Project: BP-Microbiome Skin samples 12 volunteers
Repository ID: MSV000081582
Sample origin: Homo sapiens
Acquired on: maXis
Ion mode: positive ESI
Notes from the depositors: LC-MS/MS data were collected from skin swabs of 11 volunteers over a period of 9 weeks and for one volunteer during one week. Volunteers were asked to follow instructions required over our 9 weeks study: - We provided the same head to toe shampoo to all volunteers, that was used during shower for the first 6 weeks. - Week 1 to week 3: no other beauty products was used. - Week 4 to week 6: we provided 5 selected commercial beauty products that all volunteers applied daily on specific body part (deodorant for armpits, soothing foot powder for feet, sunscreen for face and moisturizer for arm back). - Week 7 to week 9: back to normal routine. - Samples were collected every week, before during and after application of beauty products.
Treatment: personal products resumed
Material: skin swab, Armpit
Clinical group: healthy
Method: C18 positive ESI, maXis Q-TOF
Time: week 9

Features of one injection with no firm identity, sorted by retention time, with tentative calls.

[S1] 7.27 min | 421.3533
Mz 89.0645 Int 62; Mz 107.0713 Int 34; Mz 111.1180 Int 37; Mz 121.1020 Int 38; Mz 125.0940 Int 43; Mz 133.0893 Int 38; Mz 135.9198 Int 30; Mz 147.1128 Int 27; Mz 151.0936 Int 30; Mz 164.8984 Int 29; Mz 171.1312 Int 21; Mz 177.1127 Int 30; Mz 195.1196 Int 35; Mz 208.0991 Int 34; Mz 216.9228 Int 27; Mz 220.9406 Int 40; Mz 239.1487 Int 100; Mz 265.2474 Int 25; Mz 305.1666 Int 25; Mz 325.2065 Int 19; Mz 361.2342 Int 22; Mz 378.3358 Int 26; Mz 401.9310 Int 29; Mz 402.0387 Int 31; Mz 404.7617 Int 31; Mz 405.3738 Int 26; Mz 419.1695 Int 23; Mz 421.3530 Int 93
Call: The ion is C23H49O6+. A better scan would help confirm this. Much of the strong signal is not assigned to this ion.

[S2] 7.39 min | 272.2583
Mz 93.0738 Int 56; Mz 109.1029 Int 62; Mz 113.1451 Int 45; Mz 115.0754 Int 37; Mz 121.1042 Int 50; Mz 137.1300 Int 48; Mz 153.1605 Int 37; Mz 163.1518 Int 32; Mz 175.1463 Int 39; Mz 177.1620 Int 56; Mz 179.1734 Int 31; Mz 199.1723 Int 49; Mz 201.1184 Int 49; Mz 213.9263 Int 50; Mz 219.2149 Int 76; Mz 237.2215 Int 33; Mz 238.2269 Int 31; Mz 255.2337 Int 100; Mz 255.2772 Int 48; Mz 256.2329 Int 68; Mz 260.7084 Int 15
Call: Tentative composition C16H34NO2+. Much of the strong signal is not assigned to this ion.

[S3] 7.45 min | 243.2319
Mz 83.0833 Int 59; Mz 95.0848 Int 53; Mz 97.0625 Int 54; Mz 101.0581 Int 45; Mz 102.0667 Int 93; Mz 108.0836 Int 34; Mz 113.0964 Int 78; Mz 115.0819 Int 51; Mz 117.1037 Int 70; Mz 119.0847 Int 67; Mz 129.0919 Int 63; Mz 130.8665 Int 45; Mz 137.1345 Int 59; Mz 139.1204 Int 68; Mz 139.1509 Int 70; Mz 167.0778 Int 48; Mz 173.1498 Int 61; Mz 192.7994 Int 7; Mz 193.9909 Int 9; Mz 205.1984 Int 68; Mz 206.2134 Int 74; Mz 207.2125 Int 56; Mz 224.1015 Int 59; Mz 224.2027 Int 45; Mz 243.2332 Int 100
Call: Tentative composition C15H31O2+. Much of the strong signal is not assigned to this ion.

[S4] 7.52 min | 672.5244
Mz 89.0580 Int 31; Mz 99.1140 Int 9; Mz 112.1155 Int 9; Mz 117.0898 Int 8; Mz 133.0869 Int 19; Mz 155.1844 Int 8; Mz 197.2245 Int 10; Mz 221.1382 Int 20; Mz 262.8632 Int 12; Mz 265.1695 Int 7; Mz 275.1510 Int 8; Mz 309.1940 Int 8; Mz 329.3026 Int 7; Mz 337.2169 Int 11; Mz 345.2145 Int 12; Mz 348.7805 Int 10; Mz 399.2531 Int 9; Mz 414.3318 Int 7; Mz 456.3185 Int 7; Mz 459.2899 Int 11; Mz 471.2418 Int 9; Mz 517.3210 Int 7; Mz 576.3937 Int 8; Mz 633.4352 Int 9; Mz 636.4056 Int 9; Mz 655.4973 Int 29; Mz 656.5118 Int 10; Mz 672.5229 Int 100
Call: Tentative composition C34H74NO11+.

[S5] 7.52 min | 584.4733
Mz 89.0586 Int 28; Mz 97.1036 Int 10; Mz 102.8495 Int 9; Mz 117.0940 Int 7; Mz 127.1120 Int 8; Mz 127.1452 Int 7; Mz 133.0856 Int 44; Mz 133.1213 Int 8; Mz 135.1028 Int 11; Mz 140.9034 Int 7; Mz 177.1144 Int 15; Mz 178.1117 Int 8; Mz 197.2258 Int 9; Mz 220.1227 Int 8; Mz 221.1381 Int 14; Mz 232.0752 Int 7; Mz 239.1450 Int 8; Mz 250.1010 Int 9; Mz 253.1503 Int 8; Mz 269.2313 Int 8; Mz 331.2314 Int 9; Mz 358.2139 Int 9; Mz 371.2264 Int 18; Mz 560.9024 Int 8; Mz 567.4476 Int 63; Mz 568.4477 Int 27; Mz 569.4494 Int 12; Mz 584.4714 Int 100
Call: Tentative composition C30H66NO9+.
Assigned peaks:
- 89.0586: C4H9O2+
- 127.1120: C8H15O+
- 133.0856: C6H13O3+
- 133.1213: C7H17O2+
- 135.1028: C6H15O3+
- 197.2258: C14H29+
- 221.1381: C10H21O5+
- 239.1450: C17H19O+
- 371.2264: C16H35O9+
- 567.4476: C30H63O9+ loss of NH3
- 584.4714: precursor

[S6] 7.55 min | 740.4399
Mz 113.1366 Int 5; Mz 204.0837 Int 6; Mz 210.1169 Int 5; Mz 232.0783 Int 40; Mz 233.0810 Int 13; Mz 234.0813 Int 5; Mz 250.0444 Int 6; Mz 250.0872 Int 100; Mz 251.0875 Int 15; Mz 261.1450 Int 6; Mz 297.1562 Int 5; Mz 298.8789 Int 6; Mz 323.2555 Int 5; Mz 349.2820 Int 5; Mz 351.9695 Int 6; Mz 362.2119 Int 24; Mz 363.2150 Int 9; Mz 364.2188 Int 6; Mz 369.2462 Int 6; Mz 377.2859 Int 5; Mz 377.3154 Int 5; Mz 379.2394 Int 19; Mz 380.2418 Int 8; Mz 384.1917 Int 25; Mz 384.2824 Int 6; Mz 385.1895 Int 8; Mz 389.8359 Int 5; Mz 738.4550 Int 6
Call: Tentatively Octocrylene, CCCCC(CC)COC(=O)C(C#N)=C(c1ccccc1)c1ccccc1 (C24H27NO2, [2M+NH4]+). This ion alone may not settle the call.
Assigned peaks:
- 250.0872: C16H12NO2+
- 251.0875: C20H11+
- 323.2555: C20H35O3+
- 349.2820: C21H37N2O2+
- 362.2119: C24H28NO2+
- 377.2859: C27H37O+
- 377.3154: C23H41N2O2+
- 384.1917: C21H26N3O4+
- 384.2824: C20H38N3O4+
- 385.1895: C25H25N2O2+

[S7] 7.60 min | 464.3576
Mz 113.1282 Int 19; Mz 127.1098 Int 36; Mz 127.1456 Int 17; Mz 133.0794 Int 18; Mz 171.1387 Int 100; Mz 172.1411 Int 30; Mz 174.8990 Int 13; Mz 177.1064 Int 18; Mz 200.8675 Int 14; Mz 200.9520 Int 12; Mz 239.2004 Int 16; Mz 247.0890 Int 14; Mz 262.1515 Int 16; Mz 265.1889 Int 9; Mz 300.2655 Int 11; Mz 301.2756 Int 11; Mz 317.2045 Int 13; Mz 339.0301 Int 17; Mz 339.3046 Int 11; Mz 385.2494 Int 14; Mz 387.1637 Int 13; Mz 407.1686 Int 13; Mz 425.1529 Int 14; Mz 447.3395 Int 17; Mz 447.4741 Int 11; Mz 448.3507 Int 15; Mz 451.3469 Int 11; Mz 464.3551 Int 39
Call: Tentative composition C24H50NO7+. Much of the strong signal is not assigned to this ion.

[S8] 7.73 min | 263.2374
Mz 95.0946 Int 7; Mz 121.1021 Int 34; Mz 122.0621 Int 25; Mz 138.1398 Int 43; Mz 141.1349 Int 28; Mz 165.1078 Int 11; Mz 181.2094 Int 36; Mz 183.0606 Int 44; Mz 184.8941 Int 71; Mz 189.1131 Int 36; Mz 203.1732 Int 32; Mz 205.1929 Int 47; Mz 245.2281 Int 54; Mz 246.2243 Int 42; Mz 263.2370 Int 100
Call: Tentative composition C18H31O+. A better scan would help confirm this. Much of the strong signal is not assigned to this ion.

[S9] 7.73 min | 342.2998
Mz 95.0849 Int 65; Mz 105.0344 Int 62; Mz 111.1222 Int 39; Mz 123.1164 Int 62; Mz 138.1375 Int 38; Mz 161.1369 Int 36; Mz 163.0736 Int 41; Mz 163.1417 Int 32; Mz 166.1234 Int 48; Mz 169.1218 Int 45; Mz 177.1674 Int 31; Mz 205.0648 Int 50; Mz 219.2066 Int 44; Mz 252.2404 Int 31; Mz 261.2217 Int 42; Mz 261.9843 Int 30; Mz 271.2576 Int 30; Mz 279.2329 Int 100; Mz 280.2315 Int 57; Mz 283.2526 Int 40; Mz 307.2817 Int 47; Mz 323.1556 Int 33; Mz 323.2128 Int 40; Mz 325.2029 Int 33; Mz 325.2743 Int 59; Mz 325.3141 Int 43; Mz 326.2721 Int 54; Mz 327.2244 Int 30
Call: Tentative composition C20H40NO3+. Much of the strong signal is not assigned to this ion.

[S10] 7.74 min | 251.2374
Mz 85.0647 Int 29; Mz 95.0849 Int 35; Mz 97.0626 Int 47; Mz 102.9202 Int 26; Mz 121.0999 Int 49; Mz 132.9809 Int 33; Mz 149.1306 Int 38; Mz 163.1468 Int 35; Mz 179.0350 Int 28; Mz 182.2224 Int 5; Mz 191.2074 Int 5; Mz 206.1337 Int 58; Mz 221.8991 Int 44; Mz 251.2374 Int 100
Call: Tentative composition C17H31O+. This ion alone may not settle the call.

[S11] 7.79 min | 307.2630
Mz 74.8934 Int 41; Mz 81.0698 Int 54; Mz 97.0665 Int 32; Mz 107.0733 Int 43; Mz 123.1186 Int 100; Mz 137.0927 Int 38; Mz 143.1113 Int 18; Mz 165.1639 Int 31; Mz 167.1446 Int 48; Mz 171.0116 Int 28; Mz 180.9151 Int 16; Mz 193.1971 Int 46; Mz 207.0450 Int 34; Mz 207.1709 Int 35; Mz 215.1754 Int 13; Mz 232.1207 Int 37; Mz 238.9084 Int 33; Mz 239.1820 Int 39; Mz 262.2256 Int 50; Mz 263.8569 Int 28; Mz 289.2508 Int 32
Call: Losses from the precursor: H2O to 289.2508. By mass alone: 165.1639 C12H21+, 81.0698 C6H9+. Formula: undetermined. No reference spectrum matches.

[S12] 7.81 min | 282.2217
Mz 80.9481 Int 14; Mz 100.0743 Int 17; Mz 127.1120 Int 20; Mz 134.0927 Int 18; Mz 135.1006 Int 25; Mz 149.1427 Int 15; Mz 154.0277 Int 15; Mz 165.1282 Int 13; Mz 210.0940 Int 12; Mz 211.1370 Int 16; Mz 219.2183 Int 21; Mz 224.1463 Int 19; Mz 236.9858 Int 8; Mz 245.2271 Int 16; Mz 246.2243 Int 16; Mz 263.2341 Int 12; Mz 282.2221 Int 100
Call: Tentative composition C20H28N+. This spectrum alone may not be enough to confirm it. Much of the strong signal is not assigned to this ion.

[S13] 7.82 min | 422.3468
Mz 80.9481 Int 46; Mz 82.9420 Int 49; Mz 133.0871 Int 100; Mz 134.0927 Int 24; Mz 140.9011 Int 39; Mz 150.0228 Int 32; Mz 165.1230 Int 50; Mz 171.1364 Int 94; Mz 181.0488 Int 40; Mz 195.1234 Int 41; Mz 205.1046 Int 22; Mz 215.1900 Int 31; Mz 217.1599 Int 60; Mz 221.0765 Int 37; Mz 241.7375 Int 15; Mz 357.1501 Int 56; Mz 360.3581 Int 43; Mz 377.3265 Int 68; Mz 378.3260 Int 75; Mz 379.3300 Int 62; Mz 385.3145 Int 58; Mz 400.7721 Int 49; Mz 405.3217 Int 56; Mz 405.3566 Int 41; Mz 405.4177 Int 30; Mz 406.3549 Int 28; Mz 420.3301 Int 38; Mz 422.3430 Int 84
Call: Losses from the precursor: NH3 to 405.3217, CH3NO to 377.3265. Formula: undetermined. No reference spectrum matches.

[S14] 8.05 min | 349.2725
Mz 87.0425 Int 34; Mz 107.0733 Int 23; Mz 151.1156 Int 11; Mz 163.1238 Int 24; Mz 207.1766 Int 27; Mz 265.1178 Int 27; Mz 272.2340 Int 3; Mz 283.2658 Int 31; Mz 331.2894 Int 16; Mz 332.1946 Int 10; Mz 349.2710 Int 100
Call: Tentative composition C20H38NaO3+. This ion alone may not settle the call.

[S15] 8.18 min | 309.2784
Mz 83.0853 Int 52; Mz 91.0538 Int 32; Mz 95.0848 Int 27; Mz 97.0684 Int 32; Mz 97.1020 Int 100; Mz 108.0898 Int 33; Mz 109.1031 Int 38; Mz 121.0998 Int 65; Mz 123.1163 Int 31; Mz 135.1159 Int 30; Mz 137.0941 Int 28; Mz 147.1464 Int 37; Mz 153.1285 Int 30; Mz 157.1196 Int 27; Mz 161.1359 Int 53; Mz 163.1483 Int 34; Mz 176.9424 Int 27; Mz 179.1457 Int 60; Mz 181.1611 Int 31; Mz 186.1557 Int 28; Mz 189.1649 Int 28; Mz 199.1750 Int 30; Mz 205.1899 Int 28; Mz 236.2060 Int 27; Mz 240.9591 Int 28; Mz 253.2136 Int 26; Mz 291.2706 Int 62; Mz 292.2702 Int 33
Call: The ion is C20H37O2+. Much of the strong signal is not assigned to this ion.

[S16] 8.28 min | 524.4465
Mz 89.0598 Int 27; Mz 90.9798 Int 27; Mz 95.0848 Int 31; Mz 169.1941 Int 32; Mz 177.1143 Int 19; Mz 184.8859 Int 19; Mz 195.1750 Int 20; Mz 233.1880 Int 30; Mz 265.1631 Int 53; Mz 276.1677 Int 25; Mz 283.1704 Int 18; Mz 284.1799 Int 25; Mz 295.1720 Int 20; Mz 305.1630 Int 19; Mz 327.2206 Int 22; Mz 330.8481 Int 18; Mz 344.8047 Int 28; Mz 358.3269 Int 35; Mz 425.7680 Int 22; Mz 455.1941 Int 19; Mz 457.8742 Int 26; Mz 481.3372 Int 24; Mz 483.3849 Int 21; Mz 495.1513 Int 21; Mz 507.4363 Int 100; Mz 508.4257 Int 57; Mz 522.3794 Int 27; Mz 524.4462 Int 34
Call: By mass alone: 169.1941 C12H25+, 89.0598 C4H9O2+. Often a marker: 89.0598 (polyethylene glycol unit); isomers are possible. Formula: undetermined. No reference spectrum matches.

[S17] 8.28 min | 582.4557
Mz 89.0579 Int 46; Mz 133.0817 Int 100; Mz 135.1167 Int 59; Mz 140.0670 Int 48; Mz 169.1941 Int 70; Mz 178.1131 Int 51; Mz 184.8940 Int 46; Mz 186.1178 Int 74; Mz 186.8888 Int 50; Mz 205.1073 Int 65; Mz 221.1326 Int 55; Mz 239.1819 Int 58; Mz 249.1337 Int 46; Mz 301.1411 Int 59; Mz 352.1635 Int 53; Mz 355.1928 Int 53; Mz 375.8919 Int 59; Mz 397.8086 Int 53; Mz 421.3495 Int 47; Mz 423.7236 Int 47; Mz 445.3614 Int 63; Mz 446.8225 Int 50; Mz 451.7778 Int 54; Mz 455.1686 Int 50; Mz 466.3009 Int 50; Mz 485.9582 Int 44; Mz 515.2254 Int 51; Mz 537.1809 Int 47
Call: Tentative composition C30H64NO9+. This spectrum alone may not be enough to confirm it. Much of the strong signal is not assigned to this ion.

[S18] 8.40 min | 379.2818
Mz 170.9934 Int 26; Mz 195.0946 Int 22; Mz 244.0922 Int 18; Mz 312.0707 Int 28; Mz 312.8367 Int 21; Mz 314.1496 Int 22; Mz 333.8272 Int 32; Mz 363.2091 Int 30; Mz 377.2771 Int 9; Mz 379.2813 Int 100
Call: Tentative composition C21H40NaO4+. This ion alone may not settle the call. Much of the strong signal is not assigned to this ion.

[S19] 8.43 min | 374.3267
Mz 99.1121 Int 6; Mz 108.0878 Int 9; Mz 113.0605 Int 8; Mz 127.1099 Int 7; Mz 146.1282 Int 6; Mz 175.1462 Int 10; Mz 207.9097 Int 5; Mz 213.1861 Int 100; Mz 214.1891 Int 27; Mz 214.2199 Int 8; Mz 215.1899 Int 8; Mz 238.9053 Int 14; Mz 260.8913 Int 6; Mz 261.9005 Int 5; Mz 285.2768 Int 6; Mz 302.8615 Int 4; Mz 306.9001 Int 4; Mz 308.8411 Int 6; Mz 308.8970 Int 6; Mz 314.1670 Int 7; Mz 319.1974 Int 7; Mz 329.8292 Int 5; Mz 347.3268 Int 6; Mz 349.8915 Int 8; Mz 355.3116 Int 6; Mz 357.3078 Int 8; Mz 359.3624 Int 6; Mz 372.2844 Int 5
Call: Tentative composition C21H44NO4+.
Assigned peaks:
- 113.0605: C6H9O2+
- 213.1861: C13H25O2+
- 285.2768: C18H37O2+ loss of C3H7NO2
